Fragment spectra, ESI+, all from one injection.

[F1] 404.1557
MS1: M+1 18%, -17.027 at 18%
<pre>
207.065	100 "C11H11O4+ (loss of C6H15NO6)"
225.076	28 "C11H13O5+ (loss of C6H13NO5)"
175.039	22 "C10H7O3+"
207.138	11 "C13H19O2+ (loss of C4H7NO8)"
</pre>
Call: [M+NH4]+ of C17H22O10; a weak lead is Sinapic acid O-glucoside, COc1cc(C=CC(=O)O)cc(OC)c1OC1OC(CO)C(O)C(O)C1O or something close to it. Class: Organooxygen compounds. (p = 0.52). Observed at 3.2 min. CE 30.
Structure candidates for C17H22O10 [M+NH4]+, most likely first: Sinapic acid O-glucoside, COc1cc(C=CC(=O)O)cc(OC)c1OC1OC(CO)C(O)C(O)C1O, p=0.38; Sinapoylhexoside, COc1cc(C=CC(=O)OC2OC(CO)C(O)C(O)C2O)cc(OC)c1O, p=0.38; other, p=0.24

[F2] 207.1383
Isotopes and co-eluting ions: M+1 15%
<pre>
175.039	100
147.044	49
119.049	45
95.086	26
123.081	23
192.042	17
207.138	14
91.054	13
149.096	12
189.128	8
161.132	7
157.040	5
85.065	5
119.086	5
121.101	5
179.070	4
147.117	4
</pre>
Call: The ion is C13H19O2+. Possibly formed in the source. Observed at 3.2 min. CE 30.

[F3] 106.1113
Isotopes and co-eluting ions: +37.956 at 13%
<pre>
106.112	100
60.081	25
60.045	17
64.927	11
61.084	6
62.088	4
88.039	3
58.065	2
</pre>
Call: Small ions: 60.081 C3H10N+. Observed at 3.2 min. CE 30.

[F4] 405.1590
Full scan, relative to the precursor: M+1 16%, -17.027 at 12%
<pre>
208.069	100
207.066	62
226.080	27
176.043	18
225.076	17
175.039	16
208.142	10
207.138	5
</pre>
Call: The ion is C17H26NO10+. The selected precursor is its M+1 isotope peak. Observed at 3.2 min. CE 30.

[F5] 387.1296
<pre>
207.138	100 "C13H19O2+ (loss of C4H4O8)"
207.066	82 "C11H11O4+ (loss of C6H12O6)"
95.086	69 "C7H11+"
189.128	46 "C13H17O+ (loss of C4H6O9)"
123.081	43 "C8H11O+"
161.133	43 "C12H17+"
149.096	43 "C10H13O+"
135.117	36 "C10H15+"
225.073	34
175.039	22 "C10H7O3+"
113.060	20 "C6H9O2+"
147.117	18 "C11H15+"
224.069	16 "C11H12O5+•"
165.128	14 "C11H17O+"
119.086	14 "C9H11+"
85.065	12 "C5H9O+"
85.028	11 "C4H5O2+"
163.112	10 "C11H15O+"
179.143	9 "C12H19O+"
100.076	9
121.101	8 "C9H13+"
137.096	7 "C9H13O+"
151.149	7 "C11H19+"
127.039	6 "C6H7O3+"
107.086	6 "C8H11+"
151.076	6 "C9H11O2+"
67.055	6 "C5H7+"
97.029	5 "C5H5O2+"
</pre>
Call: [M+H]+ of C17H22O10; a weak lead is Sinapoylhexoside, COc1cc(C=CC(=O)OC2OC(CO)C(O)C(O)C2O)cc(OC)c1O or something close to it. (p = 0.57) The spectrum may be mixed. Observed at 3.2 min. CE 30.

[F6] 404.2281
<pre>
207.066	100 "C11H11O4+ (loss of C8H23NO4)"
225.076	33
175.039	19 "C10H7O3+"
207.138	10 "C13H19O2+ (loss of C6H15NO6)"
</pre>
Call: Ion C19H34NO8+, likely [M+NH4]+ of C19H30O8; structure open. (p = 0.88) The spectrum may be mixed. Observed at 3.2 min. CE 30.

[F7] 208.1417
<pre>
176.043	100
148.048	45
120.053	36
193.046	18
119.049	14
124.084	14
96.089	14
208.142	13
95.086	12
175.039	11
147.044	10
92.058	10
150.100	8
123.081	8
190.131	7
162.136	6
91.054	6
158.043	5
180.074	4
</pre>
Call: The ion is C13H19O2+. The selected precursor is its M+1 isotope peak. The spectrum may be mixed. Observed at 3.2 min. CE 30.

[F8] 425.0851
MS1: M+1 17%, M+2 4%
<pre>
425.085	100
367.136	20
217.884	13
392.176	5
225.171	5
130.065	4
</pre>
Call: The ion is C17H22KO10+. Another ion of the same compound would help confirm this. Observed at 3.2 min. CE 30.

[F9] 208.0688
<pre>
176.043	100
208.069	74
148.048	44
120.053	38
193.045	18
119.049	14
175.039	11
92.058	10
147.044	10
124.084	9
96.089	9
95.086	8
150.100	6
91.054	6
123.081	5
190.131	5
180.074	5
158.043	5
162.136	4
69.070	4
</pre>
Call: The ion is C11H11O4+. The selected precursor is its M+1 isotope peak. The spectrum may be mixed. Observed at 3.2 min. CE 30.

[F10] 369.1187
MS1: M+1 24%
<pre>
207.066	100 "C11H11O4+ (loss of C6H10O5)"
175.039	33 "C10H7O3+ (loss of C7H14O6)"
69.034	7 "C4H5O+"
147.044	7 "C9H7O2+"
127.039	6 "C6H7O3+"
119.049	5 "C8H7O+"
</pre>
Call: [M+H-H2O]+ of C17H22O10; a weak lead is Sinapoylhexoside, COc1cc(C=CC(=O)OC2OC(CO)C(O)C(O)C2O)cc(OC)c1O or something close to it. Class: Cinnamic acids and derivatives. (p = 0.65). Observed at 3.2 min. CE 30.
Structure candidates for C17H22O10 [M+H-H2O]+, most likely first: Sinapoylhexoside, COc1cc(C=CC(=O)OC2OC(CO)C(O)C(O)C2O)cc(OC)c1O, p=0.28; COc1cc(C=CC(=O)OC(C=O)C(O)C(O)C(O)CO)cc(OC)c1O, p=0.07; COc1cc(C=CC(=O)OC2C(O)OC(CO)C(O)C2O)cc(OC)c1O (in silico), p=0.03; other, p=0.62

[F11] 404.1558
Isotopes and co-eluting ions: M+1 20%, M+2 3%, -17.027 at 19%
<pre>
207.066	100 "C11H11O4+ (loss of C6H15NO6)"
225.076	41 "C11H13O5+ (loss of C6H13NO5)"
175.039	16 "C10H7O3+"
207.138	8 "C13H19O2+ (loss of C4H7NO8)"
</pre>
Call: [M+NH4]+ of C17H22O10; a weak lead is Sinapic acid O-glucoside, COc1cc(C=CC(=O)O)cc(OC)c1OC1OC(CO)C(O)C(O)C1O or something close to it. Class: Organooxygen compounds. (p = 0.52). Observed at 3.2 min. CE 30.
Structure candidates for C17H22O10 [M+NH4]+, most likely first: Sinapic acid O-glucoside, COc1cc(C=CC(=O)O)cc(OC)c1OC1OC(CO)C(O)C(O)C1O, p=0.38; Sinapoylhexoside, COc1cc(C=CC(=O)OC2OC(CO)C(O)C(O)C2O)cc(OC)c1O, p=0.38; other, p=0.24

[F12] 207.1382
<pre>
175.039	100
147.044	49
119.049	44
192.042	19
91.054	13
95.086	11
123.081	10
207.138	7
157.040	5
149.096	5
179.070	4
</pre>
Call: The ion is C13H19O2+. Possibly formed in the source. Much of the strong signal is not assigned to this ion. The spectrum may be mixed. Observed at 3.2 min. CE 30.

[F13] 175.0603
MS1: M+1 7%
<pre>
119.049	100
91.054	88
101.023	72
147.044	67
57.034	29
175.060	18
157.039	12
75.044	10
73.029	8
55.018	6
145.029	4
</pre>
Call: The ion is C7H11O5+. Observed at 3.2 min. CE 30.

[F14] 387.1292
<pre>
207.065	100 "C11H11O4+ (loss of C6H12O6)"
207.138	57 "C13H19O2+ (loss of C4H4O8)"
225.073	48
95.086	38 "C7H11+"
175.039	30 "C10H7O3+"
123.081	25 "C8H11O+"
189.128	23 "C13H17O+ (loss of C4H6O9)"
149.096	22 "C10H13O+"
224.068	21 "C11H12O5+•"
161.133	20 "C12H17+"
135.117	17 "C10H15+"
147.117	10 "C11H15+"
113.060	8 "C6H9O2+"
165.127	8 "C11H17O+"
119.086	8 "C9H11+"
85.029	7 "C4H5O2+"
147.044	7 "C9H7O2+"
85.065	7 "C5H9O+"
163.111	6 "C11H15O+"
119.049	6 "C8H7O+"
121.101	5 "C9H13+"
100.076	5
69.034	4 "C4H5O+"
179.143	4 "C12H19O+"
</pre>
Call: [M+H]+ of C17H22O10; a weak lead is Sinapoylhexoside, COc1cc(C=CC(=O)OC2OC(CO)C(O)C(O)C2O)cc(OC)c1O or something close to it. (p = 0.57) The spectrum may be mixed. Observed at 3.2 min. CE 30.

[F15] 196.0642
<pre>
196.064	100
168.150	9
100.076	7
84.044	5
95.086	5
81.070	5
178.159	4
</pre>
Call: Best ion formula, uncertain: C6H14NO4S+. This scan alone may not settle the call. The spectrum may be mixed. Observed at 3.2 min. CE 30.

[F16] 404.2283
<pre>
207.066	100 "C11H11O4+ (loss of C8H23NO4)"
225.076	22
175.039	21 "C10H7O3+"
207.138	4 "C13H19O2+ (loss of C6H15NO6)"
</pre>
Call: Ion C19H34NO8+, likely [M+NH4]+ of C19H30O8; structure open. This scan alone may not settle the call. (p = 0.87) The spectrum may be mixed. Observed at 3.2 min. CE 30.

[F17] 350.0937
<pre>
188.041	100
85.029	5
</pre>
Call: Mass differences fit C6H10O5 to 188.041. Small ions: 85.029 C4H5O2+. Observed at 3.2 min. CE 30.

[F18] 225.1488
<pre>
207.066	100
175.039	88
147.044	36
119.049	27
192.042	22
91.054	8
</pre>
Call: The ion is C13H21O3+. This scan alone may not settle the call. Much of the strong signal is not assigned to this ion. The spectrum may be mixed. Observed at 3.2 min. CE 30.

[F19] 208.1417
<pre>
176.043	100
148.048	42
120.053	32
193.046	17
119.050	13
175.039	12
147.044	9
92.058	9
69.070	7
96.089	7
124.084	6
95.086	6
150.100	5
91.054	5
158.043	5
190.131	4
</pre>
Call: The ion is C13H19O2+. The selected precursor is its M+1 isotope peak. The spectrum may be mixed. Observed at 3.2 min. CE 30.

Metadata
Source: Arabidopsis thaliana
MS platform: Thermo Q Exactive HF hybrid Orbitrap
Sample: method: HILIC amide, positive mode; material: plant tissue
Study: Arabidopsis Nit1 knockout metabolomics
